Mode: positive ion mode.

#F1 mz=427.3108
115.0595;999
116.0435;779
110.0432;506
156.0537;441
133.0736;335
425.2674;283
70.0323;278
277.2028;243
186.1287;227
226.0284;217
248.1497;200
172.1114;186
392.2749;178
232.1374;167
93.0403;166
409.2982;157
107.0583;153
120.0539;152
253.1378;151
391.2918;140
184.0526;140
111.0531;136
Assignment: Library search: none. No confident formula. Neutral losses: H2O to 409.2982. Fragments with one fitting formula: 172.1114 C12H14N+. tR 208 s.

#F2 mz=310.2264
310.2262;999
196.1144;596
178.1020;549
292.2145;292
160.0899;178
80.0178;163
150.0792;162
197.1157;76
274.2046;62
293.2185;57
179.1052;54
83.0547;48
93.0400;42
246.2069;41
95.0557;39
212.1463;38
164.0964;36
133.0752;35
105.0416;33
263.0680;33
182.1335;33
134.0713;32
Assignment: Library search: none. No confident formula. Neutral losses: H2O to 292.2145, 2 H2O to 274.2046. Fragments with one fitting formula: 133.0752 C8H9N2+. tR 205 s.

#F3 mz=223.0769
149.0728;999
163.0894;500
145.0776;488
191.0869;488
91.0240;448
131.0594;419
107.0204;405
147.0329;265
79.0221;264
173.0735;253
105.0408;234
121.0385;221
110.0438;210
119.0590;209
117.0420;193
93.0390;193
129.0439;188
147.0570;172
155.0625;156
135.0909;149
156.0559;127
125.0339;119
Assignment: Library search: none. No confident formula. tR 199 s.

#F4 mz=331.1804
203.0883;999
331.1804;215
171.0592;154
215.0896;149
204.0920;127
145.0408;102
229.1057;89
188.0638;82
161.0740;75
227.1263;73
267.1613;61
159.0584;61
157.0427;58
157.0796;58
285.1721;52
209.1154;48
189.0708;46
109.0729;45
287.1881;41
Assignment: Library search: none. Candidate ion formulas, none certain: C14H27N4O3S+ (61% of fragment height). tR 239 s.

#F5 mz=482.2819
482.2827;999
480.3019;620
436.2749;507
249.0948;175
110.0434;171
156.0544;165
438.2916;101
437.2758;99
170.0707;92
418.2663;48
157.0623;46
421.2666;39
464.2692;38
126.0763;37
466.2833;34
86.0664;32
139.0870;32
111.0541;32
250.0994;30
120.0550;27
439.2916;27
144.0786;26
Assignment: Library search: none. No confident formula. Neutral losses: CO2 to 438.2916, CH2O2 to 436.2749. Fragments with one fitting formula: 170.0707 C10H8N3+, 139.0870 C7H11N2O+. tR 197 s.

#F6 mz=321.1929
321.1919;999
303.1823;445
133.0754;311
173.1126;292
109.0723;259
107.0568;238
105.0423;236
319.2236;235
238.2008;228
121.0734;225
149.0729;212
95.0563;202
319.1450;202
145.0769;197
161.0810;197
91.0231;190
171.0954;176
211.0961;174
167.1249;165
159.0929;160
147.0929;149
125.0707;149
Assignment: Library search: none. No confident formula. Neutral losses: H2O to 303.1823. Fragments with one fitting formula: 133.0754 C8H9N2+. tR 236 s.

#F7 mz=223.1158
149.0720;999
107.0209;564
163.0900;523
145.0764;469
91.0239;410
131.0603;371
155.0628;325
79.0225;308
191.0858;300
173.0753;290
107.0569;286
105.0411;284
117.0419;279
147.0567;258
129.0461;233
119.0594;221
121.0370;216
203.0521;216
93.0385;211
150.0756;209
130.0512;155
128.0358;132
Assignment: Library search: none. No confident formula. tR 200 s.

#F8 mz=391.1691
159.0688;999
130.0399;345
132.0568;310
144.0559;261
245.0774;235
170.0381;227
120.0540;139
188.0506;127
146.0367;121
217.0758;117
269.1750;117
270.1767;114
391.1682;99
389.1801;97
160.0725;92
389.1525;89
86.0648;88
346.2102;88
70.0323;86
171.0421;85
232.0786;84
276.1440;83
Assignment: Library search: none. No confident formula. Fragments with one fitting formula: 130.0399 C7H4N3+. tR 188 s.

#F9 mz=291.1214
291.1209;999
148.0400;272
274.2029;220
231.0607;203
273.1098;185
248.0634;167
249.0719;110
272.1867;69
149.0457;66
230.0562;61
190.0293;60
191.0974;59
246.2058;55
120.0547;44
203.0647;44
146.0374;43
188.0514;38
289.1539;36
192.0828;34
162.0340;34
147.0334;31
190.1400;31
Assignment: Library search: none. No confident formula. Neutral losses: H2O to 273.1098. Fragments with one fitting formula: 120.0547 C6H6N3+. tR 218 s.

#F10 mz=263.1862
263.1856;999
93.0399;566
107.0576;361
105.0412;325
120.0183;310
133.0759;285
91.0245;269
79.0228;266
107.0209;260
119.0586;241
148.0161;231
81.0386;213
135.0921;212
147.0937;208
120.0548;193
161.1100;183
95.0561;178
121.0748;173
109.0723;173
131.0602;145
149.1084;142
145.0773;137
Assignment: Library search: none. No confident formula. Fragments with one fitting formula: 135.0921 C8H11N2+, 133.0759 C8H9N2+, 131.0602 C8H7N2+, 120.0548 C6H6N3+. tR 236 s.

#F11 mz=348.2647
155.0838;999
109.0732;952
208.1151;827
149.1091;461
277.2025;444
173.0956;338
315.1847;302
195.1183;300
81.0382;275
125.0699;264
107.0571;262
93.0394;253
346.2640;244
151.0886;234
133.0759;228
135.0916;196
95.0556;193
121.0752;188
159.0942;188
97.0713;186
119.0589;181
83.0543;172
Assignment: Ion formula probably C20H34N3O2+. Another ion of the same compound would help confirm this. Much of the strong signal is not assigned to this ion. tR 229 s.

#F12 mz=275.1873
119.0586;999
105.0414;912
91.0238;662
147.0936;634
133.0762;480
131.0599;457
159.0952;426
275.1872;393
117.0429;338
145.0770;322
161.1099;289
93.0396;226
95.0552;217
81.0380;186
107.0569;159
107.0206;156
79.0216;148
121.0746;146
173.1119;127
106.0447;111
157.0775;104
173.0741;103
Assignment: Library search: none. No confident formula. Fragments with one fitting formula: 133.0762 C8H9N2+, 131.0599 C8H7N2+. tR 239 s.

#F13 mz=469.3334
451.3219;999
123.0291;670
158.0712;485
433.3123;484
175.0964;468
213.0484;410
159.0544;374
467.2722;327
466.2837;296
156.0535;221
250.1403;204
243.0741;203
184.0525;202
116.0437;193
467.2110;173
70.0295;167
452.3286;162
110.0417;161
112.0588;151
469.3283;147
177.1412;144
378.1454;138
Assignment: Ion formula probably C30H45O4+. Much of the strong signal is not assigned to this ion. tR 212 s.

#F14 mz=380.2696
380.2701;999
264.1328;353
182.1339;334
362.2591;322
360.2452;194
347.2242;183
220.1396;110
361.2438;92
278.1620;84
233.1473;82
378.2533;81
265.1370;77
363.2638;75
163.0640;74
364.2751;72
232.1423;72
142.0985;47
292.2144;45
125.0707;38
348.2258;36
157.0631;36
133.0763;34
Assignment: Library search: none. No confident formula. Neutral losses: H2O to 362.2591. Fragments with one fitting formula: 133.0763 C8H9N2+. tR 214 s.

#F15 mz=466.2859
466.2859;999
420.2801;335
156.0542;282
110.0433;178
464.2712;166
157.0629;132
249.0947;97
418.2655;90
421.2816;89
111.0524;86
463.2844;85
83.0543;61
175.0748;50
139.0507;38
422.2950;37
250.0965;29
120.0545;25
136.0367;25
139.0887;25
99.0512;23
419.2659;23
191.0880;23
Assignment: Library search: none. No confident formula. Neutral losses: CO2 to 422.2950, CH2O2 to 420.2801. tR 197 s.

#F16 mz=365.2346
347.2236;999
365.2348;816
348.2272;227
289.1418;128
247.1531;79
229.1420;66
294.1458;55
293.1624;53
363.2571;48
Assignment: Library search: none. Candidate ion formulas, none certain: C21H33O5+ (34% of fragment height). If right, neutral C21H32O5, [M+H]+. If C21H33O5+: fragments: 347.2236 C21H31O4+, 247.1531 C12H23O5+. Neutral losses: H2O to 347.2236. tR 216 s.

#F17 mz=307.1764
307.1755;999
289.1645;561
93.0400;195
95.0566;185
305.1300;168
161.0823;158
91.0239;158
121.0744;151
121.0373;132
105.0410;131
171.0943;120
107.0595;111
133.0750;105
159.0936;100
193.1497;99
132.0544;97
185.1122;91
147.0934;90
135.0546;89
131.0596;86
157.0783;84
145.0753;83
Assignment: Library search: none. No confident formula. Neutral losses: H2O to 289.1645. Fragments with one fitting formula: 145.0753 C9H9N2+, 131.0596 C8H7N2+. tR 224 s.

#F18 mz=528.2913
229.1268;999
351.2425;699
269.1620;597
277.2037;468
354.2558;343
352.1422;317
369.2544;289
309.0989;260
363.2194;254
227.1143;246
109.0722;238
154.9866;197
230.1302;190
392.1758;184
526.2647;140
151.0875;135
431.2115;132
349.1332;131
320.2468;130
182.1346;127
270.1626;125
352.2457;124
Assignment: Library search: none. No confident formula. tR 203 s.

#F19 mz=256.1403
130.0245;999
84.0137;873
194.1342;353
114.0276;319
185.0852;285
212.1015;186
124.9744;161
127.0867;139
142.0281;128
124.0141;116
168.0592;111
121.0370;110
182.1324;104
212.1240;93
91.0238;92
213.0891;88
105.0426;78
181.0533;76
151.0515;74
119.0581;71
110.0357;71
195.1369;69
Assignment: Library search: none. No confident formula. Fragments with one fitting formula: 127.0867 C6H11N2O+. tR 204 s.

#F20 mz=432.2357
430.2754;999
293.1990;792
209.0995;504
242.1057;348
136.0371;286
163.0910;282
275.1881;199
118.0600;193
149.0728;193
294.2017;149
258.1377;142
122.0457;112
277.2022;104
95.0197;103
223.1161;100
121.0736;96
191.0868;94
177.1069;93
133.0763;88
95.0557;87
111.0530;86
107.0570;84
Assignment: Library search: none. No confident formula. Fragments with one fitting formula: 133.0763 C8H9N2+. tR 223 s.

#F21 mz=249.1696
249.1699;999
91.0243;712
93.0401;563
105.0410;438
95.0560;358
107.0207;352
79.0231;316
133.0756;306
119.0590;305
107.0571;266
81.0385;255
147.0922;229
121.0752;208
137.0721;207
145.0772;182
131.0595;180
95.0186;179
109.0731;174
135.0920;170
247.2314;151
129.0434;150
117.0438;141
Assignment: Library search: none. No confident formula. Fragments with one fitting formula: 135.0920 C8H11N2+, 133.0756 C8H9N2+, 131.0595 C8H7N2+, 121.0752 C7H9N2+. tR 225 s.

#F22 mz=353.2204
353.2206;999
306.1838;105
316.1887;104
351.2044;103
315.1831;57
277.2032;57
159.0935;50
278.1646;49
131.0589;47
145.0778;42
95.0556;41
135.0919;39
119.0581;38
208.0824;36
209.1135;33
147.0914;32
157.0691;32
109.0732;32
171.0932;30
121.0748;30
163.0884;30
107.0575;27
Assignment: Ion formula probably C20H30N2NaO2+. A better scan would help confirm this. tR 229 s.

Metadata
Organism or sample type: Agaricus subrutilescens
Mass spectrometer: impact HD
Run details: material: mushroom fruiting body tissue; setting: wild collected, mushroom festival, rural; extract: methanol
Dataset: Mount Pisgah Mushrooms 2019 Samples
